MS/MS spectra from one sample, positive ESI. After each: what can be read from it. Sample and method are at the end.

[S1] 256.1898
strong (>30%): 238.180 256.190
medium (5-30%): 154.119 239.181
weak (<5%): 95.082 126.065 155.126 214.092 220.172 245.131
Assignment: Best ion formula, uncertain: C14H26NO3+. Estimated probability 0.79. It comes off at 2.5 min.
Assigned peaks: 238.180: C14H24NO2+ loss of H2O; 256.190: C14H26NO3+ precursor

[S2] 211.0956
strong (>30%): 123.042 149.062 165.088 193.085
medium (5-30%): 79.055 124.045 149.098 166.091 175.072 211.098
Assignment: Likely formula C11H14O4 ([M+H]+, ion C11H15O4+). A better scan would help confirm this. Estimated probability 0.73. It comes off at 2.5 min.
Assigned peaks: 79.055: C6H7+; 123.042: C7H7O2+ loss of C4H8O2; 165.088: C10H13O2+ loss of CH2O2; 193.085: C11H13O3+ loss of H2O; 211.098: C11H15O4+ precursor

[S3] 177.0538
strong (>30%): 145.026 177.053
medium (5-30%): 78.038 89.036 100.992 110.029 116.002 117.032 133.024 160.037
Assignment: Likely formula C10H8O3 ([M+H]+, ion C10H9O3+). It comes off at 2.6 min.

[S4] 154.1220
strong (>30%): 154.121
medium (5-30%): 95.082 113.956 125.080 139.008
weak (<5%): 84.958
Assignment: Best ion formula, uncertain: C9H16NO+. It comes off at 2.7 min.

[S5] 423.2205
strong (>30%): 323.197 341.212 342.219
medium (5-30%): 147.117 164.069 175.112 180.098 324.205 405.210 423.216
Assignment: Best ion formula, uncertain: C23H35O5S+. A better scan would help confirm this. Estimated probability 0.75. It comes off at 2.7 min.
Assigned peaks: 147.117: C11H15+; 323.197: C22H27O2+; 405.210: C23H33O4S+ loss of H2O; 423.216: C23H35O5S+ precursor

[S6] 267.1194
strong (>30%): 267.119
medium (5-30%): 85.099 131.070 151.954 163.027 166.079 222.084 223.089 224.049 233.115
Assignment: Best ion formula, uncertain: C14H19O5+. A better scan would help confirm this. It comes off at 2.8 min.

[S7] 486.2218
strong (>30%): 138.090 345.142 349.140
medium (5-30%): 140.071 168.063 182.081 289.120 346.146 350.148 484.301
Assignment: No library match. Formula candidates: C23H37NO8P+ (score 0.12, explains 90%). Fragments with one fitting formula: 140.071 C7H10NO2+. It comes off at 2.8 min.

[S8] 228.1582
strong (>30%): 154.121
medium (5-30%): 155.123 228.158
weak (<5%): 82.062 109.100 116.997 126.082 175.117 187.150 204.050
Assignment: Best ion formula, uncertain: C12H22NO3+. Estimated probability 0.65. It comes off at 2.8 min.
Assigned peaks: 154.121: C9H16NO+ loss of C3H6O2; 228.158: C12H22NO3+ precursor

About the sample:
Species: Homo sapiens
Acquired on: maXis
Study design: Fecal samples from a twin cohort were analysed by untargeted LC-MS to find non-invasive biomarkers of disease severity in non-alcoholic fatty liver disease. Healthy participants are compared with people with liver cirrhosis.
Clinical group: liver cirrhosis
Material: feces
Method: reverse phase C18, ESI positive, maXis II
Extract: methanol-water (1:1)
Title: twin study
Accession: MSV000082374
